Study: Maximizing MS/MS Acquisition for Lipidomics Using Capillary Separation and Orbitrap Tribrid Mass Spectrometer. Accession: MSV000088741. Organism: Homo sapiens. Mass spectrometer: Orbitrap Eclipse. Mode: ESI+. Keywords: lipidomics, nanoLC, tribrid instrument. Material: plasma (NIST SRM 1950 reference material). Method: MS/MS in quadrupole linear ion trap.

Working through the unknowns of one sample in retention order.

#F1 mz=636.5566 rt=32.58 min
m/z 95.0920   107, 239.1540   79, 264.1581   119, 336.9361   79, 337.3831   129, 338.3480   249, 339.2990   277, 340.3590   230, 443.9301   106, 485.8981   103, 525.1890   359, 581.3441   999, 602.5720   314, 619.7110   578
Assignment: Fragment formulas: 337.3831 C24H49+, 264.1581 C15H22NO3+. Best ion formula, uncertain: C39H74NO5+. Much of the strong signal is not assigned to this ion.

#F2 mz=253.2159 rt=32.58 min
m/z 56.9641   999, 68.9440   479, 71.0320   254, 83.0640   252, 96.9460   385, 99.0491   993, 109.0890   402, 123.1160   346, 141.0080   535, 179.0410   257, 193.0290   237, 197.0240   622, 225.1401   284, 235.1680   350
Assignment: Unassigned.

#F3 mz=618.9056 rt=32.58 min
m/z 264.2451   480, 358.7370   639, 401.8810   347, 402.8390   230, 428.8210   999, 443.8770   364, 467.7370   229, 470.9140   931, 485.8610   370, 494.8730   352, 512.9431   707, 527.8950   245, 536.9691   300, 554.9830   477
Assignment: Reads as inorganic or metal-containing ion.

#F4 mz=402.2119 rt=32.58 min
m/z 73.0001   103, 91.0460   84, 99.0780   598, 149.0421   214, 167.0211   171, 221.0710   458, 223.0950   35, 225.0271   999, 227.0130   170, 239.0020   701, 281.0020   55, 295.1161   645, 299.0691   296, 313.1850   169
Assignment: Reads as siloxane background ion. This scan alone may not settle the call.

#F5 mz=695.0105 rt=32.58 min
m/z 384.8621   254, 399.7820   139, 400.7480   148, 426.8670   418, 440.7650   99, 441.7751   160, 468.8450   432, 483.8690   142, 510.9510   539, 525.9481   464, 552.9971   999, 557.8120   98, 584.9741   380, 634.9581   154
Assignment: Reads as inorganic or metal-containing ion.

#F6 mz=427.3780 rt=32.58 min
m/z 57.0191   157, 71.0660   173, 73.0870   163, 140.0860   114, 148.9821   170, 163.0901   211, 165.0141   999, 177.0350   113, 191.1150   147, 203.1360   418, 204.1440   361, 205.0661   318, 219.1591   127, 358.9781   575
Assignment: Best ion formula, uncertain: C26H51O4+. This scan alone may not settle the call. Much of the strong signal is not assigned to this ion.

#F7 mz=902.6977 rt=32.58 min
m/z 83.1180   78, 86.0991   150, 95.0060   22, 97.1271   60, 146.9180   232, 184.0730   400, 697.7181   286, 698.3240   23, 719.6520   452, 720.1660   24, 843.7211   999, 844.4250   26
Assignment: Best ion formula, uncertain: C54H97NO7P+. This scan alone may not settle the call.

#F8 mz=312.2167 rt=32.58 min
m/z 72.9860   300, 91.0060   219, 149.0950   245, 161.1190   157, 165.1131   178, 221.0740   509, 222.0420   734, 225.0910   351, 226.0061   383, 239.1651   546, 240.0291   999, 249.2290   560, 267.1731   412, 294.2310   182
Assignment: Best ion formula, uncertain: C17H30NO4+. Much of the strong signal is not assigned to this ion.

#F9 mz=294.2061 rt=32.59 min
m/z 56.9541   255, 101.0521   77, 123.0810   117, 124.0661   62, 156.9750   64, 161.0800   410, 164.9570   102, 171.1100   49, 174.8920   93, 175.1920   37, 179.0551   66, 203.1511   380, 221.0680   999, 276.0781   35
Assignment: Best ion formula, uncertain: C17H28NO3+. Much of the strong signal is not assigned to this ion.

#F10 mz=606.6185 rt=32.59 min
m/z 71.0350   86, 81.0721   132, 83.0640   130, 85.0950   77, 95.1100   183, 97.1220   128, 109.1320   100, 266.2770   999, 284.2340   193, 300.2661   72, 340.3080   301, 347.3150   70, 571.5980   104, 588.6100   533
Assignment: Ion formula C40H80NO2+; adduct and structure open. This scan alone may not settle the call.

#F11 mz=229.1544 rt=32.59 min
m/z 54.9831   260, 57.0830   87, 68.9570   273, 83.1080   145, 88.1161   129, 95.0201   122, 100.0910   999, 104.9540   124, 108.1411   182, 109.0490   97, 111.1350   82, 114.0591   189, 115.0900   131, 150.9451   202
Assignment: Best ion formula, uncertain: C11H21N2O3+. This scan alone may not settle the call. Much of the strong signal is not assigned to this ion.

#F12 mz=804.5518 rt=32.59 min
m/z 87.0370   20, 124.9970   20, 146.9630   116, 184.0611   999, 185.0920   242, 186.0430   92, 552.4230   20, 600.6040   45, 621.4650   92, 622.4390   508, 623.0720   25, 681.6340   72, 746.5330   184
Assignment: Best ion formula, uncertain: C46H79NO8P+. This scan alone may not settle the call.

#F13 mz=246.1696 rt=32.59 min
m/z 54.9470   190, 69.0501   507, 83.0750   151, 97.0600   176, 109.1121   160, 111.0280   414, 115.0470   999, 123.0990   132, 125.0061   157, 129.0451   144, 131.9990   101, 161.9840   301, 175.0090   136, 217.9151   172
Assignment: Best ion formula, uncertain: C12H24NO4+. This scan alone may not settle the call. Much of the strong signal is not assigned to this ion.

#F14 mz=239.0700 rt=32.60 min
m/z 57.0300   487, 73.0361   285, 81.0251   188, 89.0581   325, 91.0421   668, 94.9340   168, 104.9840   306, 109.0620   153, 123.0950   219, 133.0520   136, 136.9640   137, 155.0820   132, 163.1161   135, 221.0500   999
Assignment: No confident match or formula.

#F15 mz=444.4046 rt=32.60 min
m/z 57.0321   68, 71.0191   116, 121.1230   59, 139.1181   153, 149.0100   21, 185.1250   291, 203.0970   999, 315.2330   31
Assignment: Best ion formula, uncertain: C26H54NO4+. This scan alone may not settle the call. Much of the strong signal is not assigned to this ion.

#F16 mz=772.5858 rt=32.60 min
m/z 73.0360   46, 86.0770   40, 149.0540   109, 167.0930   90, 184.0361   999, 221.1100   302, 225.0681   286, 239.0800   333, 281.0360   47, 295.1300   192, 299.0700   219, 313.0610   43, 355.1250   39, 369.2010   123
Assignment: Ion formula C43H83NO8P+; adduct and structure open. This scan alone may not settle the call.

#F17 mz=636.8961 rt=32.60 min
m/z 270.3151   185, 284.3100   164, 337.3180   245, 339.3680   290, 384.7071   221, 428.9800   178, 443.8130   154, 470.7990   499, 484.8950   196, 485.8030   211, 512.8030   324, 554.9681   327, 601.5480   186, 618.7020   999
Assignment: Reads as inorganic or metal-containing ion.

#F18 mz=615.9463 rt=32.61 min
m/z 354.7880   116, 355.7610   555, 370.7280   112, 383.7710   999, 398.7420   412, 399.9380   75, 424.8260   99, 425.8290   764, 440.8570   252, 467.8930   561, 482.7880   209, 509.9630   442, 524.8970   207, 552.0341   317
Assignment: Reads as inorganic or metal-containing ion.

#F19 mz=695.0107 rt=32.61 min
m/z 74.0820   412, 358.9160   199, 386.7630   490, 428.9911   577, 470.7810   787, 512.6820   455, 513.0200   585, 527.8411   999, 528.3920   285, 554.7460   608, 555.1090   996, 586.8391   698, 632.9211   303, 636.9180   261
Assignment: Reads as inorganic or metal-containing ion.

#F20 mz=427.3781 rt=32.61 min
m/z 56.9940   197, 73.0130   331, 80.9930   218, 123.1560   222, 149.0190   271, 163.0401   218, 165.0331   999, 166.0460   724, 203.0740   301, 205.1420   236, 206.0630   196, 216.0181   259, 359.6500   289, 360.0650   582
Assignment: Best ion formula, uncertain: C26H51O4+. Much of the strong signal is not assigned to this ion.

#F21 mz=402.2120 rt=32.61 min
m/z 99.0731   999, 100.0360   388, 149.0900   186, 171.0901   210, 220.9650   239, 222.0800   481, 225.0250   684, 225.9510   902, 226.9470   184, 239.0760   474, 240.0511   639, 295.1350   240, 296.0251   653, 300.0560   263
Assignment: Reads as siloxane background ion. This scan alone may not settle the call.

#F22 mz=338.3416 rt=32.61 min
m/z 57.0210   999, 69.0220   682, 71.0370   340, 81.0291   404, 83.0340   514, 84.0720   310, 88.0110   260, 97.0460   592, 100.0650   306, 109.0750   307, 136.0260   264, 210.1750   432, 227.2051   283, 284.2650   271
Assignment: Best ion formula, uncertain: C22H44NO+. Much of the strong signal is not assigned to this ion.

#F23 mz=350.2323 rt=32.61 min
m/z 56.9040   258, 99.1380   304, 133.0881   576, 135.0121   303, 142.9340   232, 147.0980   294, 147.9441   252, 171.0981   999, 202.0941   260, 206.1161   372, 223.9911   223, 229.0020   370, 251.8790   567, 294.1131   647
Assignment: Best ion formula, uncertain: C20H32NO4+. Much of the strong signal is not assigned to this ion.

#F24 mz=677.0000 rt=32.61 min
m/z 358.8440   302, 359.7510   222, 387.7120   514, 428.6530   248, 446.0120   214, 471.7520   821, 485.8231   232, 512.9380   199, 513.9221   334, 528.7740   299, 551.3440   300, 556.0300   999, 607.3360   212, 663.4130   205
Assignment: Reads as inorganic or metal-containing ion. This scan alone may not settle the call.

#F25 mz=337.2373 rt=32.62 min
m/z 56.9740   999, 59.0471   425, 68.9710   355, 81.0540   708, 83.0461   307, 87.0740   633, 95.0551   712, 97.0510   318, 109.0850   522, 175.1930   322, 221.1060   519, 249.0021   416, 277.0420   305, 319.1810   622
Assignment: Best ion formula, uncertain: C20H33O4+. Much of the strong signal is not assigned to this ion.

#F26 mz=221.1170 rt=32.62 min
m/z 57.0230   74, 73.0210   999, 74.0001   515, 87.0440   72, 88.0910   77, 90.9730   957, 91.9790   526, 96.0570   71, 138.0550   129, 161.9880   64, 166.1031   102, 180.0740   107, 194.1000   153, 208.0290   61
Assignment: Unknown.

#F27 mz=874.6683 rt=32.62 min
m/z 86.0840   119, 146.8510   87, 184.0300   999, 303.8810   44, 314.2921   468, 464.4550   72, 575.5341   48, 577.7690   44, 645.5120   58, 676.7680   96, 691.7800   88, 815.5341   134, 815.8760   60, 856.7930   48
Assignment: A weak lead: PC O-44:7, C52H92NO7P, [M+H]+. This scan alone may not settle the call.

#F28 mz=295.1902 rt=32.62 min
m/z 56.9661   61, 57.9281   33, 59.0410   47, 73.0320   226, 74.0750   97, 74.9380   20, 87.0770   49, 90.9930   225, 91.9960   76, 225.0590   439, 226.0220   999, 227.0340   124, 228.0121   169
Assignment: Reads as siloxane background ion. This scan alone may not settle the call.

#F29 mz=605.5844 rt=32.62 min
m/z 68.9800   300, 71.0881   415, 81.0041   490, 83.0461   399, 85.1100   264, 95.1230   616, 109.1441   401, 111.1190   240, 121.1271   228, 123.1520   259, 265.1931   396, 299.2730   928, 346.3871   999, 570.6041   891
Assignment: No confident match or formula.
